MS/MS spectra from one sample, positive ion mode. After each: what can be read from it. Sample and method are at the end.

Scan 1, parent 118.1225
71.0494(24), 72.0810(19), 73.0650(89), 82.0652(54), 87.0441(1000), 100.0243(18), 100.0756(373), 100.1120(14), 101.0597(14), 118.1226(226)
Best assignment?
Ion formula C6H16NO+; adduct and structure open. Much of the strong signal is not assigned to this ion. It comes off at 1.0 min.

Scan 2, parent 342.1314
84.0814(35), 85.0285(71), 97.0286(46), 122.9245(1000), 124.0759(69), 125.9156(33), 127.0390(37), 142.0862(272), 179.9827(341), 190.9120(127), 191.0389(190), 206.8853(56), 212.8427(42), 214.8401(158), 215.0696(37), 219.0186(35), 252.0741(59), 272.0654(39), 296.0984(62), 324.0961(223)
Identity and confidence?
Low-mass fragments fit 142.0862 C7H12NO2+, 124.0759 C7H10NO+, 85.0285 C4H5O2+. Formula: undetermined. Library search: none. It comes off at 1.0 min.

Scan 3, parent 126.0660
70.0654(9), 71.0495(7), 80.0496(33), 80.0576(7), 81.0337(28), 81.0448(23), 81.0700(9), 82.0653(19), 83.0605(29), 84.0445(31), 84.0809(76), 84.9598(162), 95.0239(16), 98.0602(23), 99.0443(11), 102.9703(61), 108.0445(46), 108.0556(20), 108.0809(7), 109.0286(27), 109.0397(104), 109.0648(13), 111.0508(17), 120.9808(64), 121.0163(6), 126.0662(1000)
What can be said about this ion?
C5H8N3O+; most likely C5H7N3O as [M+H]+. No structure assigned. It comes off at 1.1 min.

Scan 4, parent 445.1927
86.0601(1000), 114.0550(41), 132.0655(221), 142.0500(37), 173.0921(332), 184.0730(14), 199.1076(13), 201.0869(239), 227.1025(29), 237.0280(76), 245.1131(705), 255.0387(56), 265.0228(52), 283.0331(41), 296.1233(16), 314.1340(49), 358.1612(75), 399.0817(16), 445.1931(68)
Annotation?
[M+H]+ of C18H28N4O9; a weak lead is NC(CO)C(=O)N1CC(O)CC1C(=O)N1CC(O)CC1C(=O)N1CC(O)CC1C(=O)O or something close to it. It comes off at 1.1 min.
Chance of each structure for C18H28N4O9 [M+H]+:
- NC(CO)C(=O)N1CC(O)CC1C(=O)N1CC(O)CC1C(=O)N1CC(O)CC1C(=O)O: 56%
- none of these: 44%
Assigned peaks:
- m/z 86.0601 C4H8NO+
- m/z 114.0550 C5H8NO2+
- m/z 132.0655 C5H10NO3+
- m/z 173.0921 C7H13N2O3+
- m/z 201.0869 C8H13N2O4+
- m/z 245.1131 C10H17N2O5+
- m/z 314.1340 C13H20N3O6+
- m/z 358.1612 C15H24N3O7+ loss of C3H5NO2
- m/z 445.1931 C18H29N4O9+ precursor

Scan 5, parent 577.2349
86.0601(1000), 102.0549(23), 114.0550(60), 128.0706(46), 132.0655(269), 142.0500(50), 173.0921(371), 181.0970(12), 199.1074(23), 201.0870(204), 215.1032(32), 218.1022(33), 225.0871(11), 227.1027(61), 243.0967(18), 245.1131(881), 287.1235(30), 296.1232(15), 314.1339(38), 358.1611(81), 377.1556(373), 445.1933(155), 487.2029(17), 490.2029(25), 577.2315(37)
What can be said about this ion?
Losses from the precursor: C5H8O4 to 445.1933. Ranked ion formulas (unconfirmed): C32H34FN2O7+, score 0.84; C23H37N4O13+, score 0.15. If right, neutral C32H33FN2O7, [M+H]+. If C32H34FN2O7+: peaks explained: 377.1556 C24H22FO3+, 358.1611 C24H21FNO+, 245.1131 C10H17N2O5+, 227.1027 C10H15N2O4+, 201.0870 C8H13N2O4+, 173.0921 C7H13N2O3+, 142.0500 C6H8NO3+, 132.0655 C5H10NO3+, 128.0706 C6H10NO2+, 114.0550 C5H8NO2+, 86.0601 C4H8NO+. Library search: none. It comes off at 1.1 min.

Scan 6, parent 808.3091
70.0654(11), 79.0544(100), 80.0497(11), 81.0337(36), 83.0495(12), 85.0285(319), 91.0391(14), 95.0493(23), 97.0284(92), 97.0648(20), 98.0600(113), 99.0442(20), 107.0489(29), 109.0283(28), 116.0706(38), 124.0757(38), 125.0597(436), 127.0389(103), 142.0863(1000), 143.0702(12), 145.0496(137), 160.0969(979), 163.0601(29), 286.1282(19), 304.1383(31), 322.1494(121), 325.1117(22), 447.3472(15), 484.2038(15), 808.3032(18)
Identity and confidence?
Ion formula probably C31H54NO23+. It comes off at 1.2 min.
Assigned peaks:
- m/z 79.0544 C6H7+
- m/z 85.0285 C4H5O2+
- m/z 97.0284 C5H5O2+
- m/z 125.0597 C7H9O2+
- m/z 127.0389 C6H7O3+
- m/z 145.0496 C6H9O4+
- m/z 160.0969 C7H14NO3+
- m/z 322.1494 C13H24NO8+
- m/z 808.3032 C31H54NO23+ precursor

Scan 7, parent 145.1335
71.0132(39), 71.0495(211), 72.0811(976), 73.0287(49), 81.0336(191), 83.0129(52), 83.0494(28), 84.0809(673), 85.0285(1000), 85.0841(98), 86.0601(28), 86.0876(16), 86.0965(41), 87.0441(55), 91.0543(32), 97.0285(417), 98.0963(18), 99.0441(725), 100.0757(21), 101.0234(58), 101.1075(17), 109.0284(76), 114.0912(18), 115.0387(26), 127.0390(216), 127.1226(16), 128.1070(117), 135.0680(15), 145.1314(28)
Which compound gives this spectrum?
C7H17N2O+; most likely C7H16N2O as [M+H]+. No structure assigned. Much of the strong signal is not assigned to this ion. It comes off at 1.2 min.

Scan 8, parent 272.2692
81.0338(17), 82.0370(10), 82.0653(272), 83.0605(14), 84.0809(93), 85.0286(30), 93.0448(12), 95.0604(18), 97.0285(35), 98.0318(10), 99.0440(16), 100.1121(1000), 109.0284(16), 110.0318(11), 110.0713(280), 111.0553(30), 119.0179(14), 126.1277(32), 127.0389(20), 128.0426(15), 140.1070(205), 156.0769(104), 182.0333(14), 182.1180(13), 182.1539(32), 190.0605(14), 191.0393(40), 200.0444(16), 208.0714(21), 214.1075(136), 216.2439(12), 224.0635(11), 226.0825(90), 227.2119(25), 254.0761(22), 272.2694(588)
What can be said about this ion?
Low-mass fragments fit 100.1121 C6H14N+, 84.0809 C5H10N+. Ranked ion formulas (unconfirmed): C15H34N3O+, score 0.25. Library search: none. It comes off at 1.2 min.

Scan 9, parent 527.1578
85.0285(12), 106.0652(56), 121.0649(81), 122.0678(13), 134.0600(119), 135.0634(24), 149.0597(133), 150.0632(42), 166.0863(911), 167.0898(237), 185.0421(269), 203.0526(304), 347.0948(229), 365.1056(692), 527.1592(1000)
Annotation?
C18H32NaO16+; most likely C18H32O16 as [M+Na]+. No structure assigned. It comes off at 1.2 min.
Assigned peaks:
- m/z 121.0649 C8H9O+
- m/z 149.0597 C9H9O2+
- m/z 185.0421 C6H10NaO5+
- m/z 203.0526 C6H12NaO6+
- m/z 347.0948 C12H20NaO10+
- m/z 365.1056 C12H22NaO11+
- m/z 527.1592 C18H32NaO16+ precursor

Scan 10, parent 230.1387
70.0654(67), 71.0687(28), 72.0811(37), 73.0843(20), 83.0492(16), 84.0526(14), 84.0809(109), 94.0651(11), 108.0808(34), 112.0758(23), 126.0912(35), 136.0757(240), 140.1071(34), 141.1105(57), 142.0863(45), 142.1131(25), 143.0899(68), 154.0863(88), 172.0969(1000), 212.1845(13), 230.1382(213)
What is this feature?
C11H20NO4+; most likely C11H19NO4 as [M+H]+. No structure assigned. It comes off at 1.2 min.
Assigned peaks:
- m/z 70.0654 C4H8N+
- m/z 84.0809 C5H10N+
- m/z 136.0757 C8H10NO+ loss of C3H10O3
- m/z 142.0863 C7H12NO2+ loss of C4H8O2
- m/z 154.0863 C8H12NO2+ loss of C3H8O2
- m/z 172.0969 C8H14NO3+ loss of C3H6O
- m/z 230.1382 C11H20NO4+ precursor

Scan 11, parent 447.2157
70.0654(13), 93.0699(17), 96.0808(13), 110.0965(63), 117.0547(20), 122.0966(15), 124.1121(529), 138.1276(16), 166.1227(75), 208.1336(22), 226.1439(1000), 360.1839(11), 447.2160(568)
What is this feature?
Ranked ion formulas (unconfirmed): C20H35N2O7S+, score 0.70. If right, neutral C20H34N2O7S, [M+H]+. If C20H35N2O7S+: assigned ions: 226.1439 C12H20NO3+, 166.1227 C10H16NO+, 124.1121 C8H14N+, 110.0965 C7H12N+. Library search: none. It comes off at 1.3 min.

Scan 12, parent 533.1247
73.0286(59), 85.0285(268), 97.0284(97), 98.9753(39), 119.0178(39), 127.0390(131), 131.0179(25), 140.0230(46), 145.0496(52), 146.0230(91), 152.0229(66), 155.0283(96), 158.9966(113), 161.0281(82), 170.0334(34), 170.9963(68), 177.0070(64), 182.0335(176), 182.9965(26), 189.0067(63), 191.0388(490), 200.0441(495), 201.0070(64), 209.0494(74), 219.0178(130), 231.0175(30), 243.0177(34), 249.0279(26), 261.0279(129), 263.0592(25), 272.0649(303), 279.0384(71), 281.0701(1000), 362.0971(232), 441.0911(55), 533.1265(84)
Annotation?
Low-mass fragments fit 127.0390 C6H7O3+, 97.0284 C5H5O2+, 85.0285 C4H5O2+, 73.0286 C3H5O2+. Formula: undetermined. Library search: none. It comes off at 1.3 min.

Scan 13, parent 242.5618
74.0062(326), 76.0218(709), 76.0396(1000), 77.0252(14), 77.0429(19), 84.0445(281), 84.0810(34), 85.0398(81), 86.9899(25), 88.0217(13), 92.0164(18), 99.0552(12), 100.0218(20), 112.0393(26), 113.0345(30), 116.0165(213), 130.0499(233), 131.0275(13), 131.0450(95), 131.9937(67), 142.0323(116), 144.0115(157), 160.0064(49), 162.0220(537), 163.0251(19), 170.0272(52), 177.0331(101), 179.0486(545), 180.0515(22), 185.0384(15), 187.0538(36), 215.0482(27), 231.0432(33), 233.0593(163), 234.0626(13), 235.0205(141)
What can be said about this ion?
Formula: undetermined. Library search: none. It comes off at 1.4 min.

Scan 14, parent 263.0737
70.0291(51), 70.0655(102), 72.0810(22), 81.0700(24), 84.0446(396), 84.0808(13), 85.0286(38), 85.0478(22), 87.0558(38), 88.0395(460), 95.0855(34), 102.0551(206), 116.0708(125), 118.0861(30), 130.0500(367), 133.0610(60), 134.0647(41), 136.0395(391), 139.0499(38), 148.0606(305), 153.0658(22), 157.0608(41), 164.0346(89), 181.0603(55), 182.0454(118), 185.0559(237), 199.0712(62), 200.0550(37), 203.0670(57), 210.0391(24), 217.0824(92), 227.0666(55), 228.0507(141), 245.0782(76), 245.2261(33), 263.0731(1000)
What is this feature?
Low-mass fragments fit 157.0608 C6H9N2O3+, 139.0499 C6H7N2O2+, 130.0500 C5H8NO3+, 116.0708 C5H10NO2+, 102.0551 C4H8NO2+, 95.0855 C7H11+, 88.0395 C3H6NO2+, 87.0558 C3H7N2O+, 85.0286 C4H5O2+, 84.0446 C4H6NO+, 81.0700 C6H9+, 70.0655 C4H8N+, 70.0291 C3H4NO+. Possible markers: 84.0446 (glutamate or glutamine fragment), 70.0655 (proline immonium). Formula: undetermined. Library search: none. It comes off at 1.5 min.

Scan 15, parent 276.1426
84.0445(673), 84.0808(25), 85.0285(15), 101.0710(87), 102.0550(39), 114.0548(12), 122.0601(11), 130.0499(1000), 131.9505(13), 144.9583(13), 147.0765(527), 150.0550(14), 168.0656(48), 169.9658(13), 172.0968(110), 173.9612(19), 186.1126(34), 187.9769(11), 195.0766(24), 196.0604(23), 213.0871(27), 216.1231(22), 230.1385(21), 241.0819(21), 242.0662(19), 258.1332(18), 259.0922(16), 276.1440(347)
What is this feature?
C12H22NO6+; most likely C12H21NO6 as [M+H]+. No structure assigned. It comes off at 1.6 min.
Assigned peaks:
- m/z 84.0445 C4H6NO+
- m/z 130.0499 C5H8NO3+
- m/z 172.0968 C8H14NO3+
- m/z 276.1440 C12H22NO6+ precursor

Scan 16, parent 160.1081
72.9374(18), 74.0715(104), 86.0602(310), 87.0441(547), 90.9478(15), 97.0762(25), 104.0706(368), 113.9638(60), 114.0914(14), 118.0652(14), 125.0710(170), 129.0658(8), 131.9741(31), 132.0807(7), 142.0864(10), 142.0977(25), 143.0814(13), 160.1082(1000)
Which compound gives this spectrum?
Likely 4-[(N'-methylcarbamimidoyl)amino]butanoic acid, CN=C(N)NCCCC(=O)O (C6H13N3O2, [M+H]+). It comes off at 1.7 min.
Chance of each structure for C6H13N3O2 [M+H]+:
- 4-[(N'-methylcarbamimidoyl)amino]butanoic acid, CN=C(N)NCCCC(=O)O: 71%
- none of these: 29%
Assigned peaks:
- m/z 86.0602 C4H8NO+ loss of C2H6N2O
- m/z 87.0441 C4H7O2+ (*CCCC(=O)O)
- m/z 97.0762 C5H9N2+ loss of CH5NO2
- m/z 104.0706 C4H10NO2+ (*NCCCC(=O)O)
- m/z 125.0710 C6H9N2O+ loss of H2O + NH3
- m/z 142.0977 C6H12N3O+ loss of H2O
- m/z 160.1082 C6H14N3O2+ precursor

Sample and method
Species: Solanum lycopersicum
MS platform: Q Exactive
This injection: material: Roots; extract: methanol-water (1:1); method: Scherzo column, positive ESI, Q Exactive
Project: Tomato Endophyte Positive Mode
